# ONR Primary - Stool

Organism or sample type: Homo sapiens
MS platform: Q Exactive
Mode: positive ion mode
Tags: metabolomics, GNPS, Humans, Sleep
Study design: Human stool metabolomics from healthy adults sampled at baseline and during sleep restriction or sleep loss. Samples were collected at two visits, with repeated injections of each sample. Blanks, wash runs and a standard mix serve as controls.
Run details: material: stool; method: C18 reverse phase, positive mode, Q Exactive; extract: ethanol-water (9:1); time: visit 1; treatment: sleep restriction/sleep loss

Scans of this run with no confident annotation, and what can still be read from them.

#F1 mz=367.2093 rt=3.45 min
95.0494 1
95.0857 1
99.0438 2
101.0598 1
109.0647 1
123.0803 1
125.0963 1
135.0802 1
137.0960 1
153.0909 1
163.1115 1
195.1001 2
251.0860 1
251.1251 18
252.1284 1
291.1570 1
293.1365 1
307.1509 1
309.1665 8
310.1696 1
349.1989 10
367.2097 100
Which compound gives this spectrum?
Likely magnesium adduct ion: MgC16H36O5Cl+.

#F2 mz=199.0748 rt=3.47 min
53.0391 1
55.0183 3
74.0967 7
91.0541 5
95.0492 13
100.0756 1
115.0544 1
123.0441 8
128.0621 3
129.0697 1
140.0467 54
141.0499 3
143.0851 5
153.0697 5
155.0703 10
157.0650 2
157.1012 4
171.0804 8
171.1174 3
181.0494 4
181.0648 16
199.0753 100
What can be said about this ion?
Mass differences fit H2O to 181.0648, CO to 171.0804. Best ion formula, uncertain: C13H11O2+. This spectrum alone may not be enough to confirm it.

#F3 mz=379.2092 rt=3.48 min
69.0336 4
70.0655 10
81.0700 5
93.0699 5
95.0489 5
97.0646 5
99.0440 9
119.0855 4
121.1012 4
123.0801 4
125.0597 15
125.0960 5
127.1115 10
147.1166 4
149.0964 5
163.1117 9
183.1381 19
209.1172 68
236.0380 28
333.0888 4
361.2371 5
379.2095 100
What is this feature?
Fragments with one fitting formula: 127.1115 C8H15O+, 125.0597 C7H9O2+, 70.0655 C4H8N+.

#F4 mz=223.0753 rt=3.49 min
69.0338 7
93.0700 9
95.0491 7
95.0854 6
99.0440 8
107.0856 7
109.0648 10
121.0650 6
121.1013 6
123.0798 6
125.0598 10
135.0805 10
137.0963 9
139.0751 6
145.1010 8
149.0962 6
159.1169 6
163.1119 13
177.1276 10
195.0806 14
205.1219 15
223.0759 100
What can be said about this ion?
Mass differences fit CO to 195.0806. Ion C15H11O2+, likely [M+H]+ of C15H10O2; structure open.

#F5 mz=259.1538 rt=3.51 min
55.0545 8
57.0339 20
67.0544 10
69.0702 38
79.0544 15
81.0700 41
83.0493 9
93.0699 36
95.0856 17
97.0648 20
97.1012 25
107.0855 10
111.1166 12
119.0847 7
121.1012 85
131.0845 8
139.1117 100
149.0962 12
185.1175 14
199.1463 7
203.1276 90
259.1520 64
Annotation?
Mass differences fit C6H10O5 to 97.1012. Fragments with one fitting formula: 139.1117 C9H15O+, 121.1012 C9H13+, 81.0700 C6H9+. Candidate ion formulas, none certain: C13H23O5+ (95% of fragment height). Top candidate: [M+H]+ of C13H22O5.

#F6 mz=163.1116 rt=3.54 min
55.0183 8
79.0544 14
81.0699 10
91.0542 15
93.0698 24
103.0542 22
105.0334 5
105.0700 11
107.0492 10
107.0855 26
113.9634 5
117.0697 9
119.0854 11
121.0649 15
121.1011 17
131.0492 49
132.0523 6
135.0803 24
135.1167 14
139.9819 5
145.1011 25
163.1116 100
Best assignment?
Mass differences fit H2O to 145.1011, C2H4 to 135.0803, C2H2O to 121.1011, C3H6 to 121.0649. Composition C11H15O+; not identified further.

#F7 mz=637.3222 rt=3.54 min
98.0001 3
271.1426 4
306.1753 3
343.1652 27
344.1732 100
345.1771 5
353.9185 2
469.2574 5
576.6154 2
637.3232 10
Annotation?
Ion C34H45N4O8+, likely [2M+H]+ of C17H22N2O4; structure open. Another ion of the same compound would help confirm this.

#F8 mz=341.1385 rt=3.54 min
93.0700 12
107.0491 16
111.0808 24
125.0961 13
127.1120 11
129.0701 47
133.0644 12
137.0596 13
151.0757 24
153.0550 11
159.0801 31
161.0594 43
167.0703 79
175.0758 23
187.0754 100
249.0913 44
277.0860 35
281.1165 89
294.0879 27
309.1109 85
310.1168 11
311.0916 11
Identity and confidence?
Fragments with one fitting formula: 151.0757 C9H11O2+, 129.0701 C10H9+, 111.0808 C7H11O+. Candidate ion formulas, none certain: C20H21O5+ (97% of fragment height).

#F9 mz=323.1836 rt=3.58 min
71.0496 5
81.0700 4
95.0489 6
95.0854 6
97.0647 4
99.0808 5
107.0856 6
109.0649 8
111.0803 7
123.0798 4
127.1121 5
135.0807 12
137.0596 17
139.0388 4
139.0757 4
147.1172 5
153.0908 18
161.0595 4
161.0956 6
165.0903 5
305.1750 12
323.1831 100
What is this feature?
Fragments with one fitting formula: 135.0807 C9H11O+, 111.0803 C7H11O+, 109.0649 C7H9O+. Candidate ion formulas, none certain: C18H27O5+ (96% of fragment height).

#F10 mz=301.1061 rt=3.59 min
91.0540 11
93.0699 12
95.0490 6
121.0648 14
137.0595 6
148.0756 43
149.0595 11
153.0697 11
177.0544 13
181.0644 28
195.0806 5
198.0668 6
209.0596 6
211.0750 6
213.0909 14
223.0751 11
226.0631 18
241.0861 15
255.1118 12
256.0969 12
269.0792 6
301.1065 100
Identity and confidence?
Mass differences fit CH4O to 269.0792, C2H4O2 to 241.0861. Best ion formula, uncertain: C17H17O5+.

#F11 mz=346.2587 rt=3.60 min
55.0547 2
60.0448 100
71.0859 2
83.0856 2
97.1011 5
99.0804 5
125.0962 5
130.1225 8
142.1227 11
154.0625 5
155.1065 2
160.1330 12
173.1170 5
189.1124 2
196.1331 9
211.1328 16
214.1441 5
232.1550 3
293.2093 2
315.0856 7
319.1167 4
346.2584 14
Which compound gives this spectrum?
Ion C18H36NO5+, likely [M+H]+ of C18H35NO5; structure open. A better scan would help confirm this.

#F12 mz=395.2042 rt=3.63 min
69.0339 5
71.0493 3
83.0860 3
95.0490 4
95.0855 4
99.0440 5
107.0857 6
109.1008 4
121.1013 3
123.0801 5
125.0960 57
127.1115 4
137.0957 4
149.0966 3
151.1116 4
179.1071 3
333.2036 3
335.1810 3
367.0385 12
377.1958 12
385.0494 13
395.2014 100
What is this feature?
Fragments with one fitting formula: 125.0960 C8H13O+, 107.0857 C8H11+, 99.0440 C5H7O2+. Candidate ion formulas, none certain: C19H32NaO7+ (75% of fragment height).

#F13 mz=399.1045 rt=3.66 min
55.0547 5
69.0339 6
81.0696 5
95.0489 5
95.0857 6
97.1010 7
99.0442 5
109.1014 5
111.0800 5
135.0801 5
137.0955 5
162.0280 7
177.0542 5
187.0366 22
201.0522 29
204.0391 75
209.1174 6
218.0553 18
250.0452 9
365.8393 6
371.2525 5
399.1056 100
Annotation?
Ion C19H20NaO8+, likely [M+Na]+ of C19H20O8; structure open.
Ranked candidates for C19H20O8 [M+Na]+: COc1cc(C(=O)COc2c(OC)cc(C=O)cc2OC)cc(OC)c1O (in silico): 0.07 | COc1cc(C(=O)C(CO)Oc2c(OC)cc(C=O)cc2OC)ccc1O (in silico): 0.06 | none of these: 0.87

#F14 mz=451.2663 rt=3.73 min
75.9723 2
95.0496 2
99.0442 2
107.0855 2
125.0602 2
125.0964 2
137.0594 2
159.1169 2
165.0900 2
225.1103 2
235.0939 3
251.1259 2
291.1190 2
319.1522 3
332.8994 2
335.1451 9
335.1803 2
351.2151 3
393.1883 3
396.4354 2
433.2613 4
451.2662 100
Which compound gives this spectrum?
Best ion formula, uncertain: C23H40NaO7+.

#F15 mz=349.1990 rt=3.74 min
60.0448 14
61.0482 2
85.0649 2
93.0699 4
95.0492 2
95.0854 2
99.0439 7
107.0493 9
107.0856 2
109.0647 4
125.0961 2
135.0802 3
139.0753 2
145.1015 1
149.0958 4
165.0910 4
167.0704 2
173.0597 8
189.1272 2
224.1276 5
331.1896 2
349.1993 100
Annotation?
Mass differences fit H2O to 331.1896. Best ion formula, uncertain: C20H29O5+. A better scan would help confirm this.
